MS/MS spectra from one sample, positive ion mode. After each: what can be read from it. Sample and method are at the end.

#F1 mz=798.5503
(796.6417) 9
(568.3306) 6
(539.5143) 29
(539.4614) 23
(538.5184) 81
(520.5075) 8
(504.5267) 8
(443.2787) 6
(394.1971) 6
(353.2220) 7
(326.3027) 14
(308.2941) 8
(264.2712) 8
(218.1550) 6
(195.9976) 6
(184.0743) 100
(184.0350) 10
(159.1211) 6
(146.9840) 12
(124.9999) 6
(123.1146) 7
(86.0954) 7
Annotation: Ion formula probably C40H81NO12P+. Confidence 0.51. Observed at 6.3 min.
Annotated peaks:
  124.9999 = C2H6O4P+
  146.9840 = C4H4O4P+
  184.0743 = C5H15NO4P+
  218.1550 = C14H20NO+
  264.2712 = C18H34N+
  308.2941 = C20H38NO+
  443.2787 = C20H44O8P+
  520.5075 = C34H66NO2+
  538.5184 = C34H68NO3+
  539.4614 = C33H64O3P+

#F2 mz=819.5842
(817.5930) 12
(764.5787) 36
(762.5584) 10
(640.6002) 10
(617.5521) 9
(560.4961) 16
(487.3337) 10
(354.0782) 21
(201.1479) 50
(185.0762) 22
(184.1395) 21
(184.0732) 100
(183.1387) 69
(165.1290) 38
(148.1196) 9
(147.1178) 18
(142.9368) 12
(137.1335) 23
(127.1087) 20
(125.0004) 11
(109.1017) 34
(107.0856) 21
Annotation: Ion formula probably C43H84N2O10P+. Confidence 0.54. Observed at 6.2 min.
Annotated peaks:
  107.0856 = C8H11+
  109.1017 = C8H13+
  125.0004 = C2H6O4P+
  137.1335 = C10H17+
  147.1178 = C11H15+
  165.1290 = C11H17O+
  183.1387 = C11H19O2+
  184.0732 = C5H15NO4P+
  201.1479 = C11H21O3+
  487.3337 = C25H48N2O5P+
  764.5787 = C41H83NO9P+ (C2HNO lost)

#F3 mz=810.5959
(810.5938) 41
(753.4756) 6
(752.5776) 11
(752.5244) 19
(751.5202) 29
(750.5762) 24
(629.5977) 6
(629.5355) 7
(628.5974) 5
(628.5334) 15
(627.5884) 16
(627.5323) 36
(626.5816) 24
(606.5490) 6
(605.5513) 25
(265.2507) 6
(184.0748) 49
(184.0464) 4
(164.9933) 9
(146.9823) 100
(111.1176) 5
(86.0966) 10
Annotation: Composition C46H85NO8P+; not identified further. Likely class: Glycerophospholipids. A better scan would help confirm this. Confidence 0.92. Observed at 6.2 min.
Annotated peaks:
  86.0966 = C5H12N+
  111.1176 = C8H15+
  184.0748 = C5H15NO4P+
  605.5513 = C39H73O4+
  606.5490 = C38H72NO4+
  627.5884 = C39H80O3P+
  752.5244 = C42H75NO8P+ (C4H10 lost)
  752.5776 = C44H81O7P+•
  810.5938 = C46H85NO8P+ precursor

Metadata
Organism: Mus musculus
Acquired on: impact
Material: feces
Genotype: ApoE knockout
Project: ApoE-Knockout Mice Hypoxia Antibiotics
Keywords: Fecal, Mouse, Hypoxia
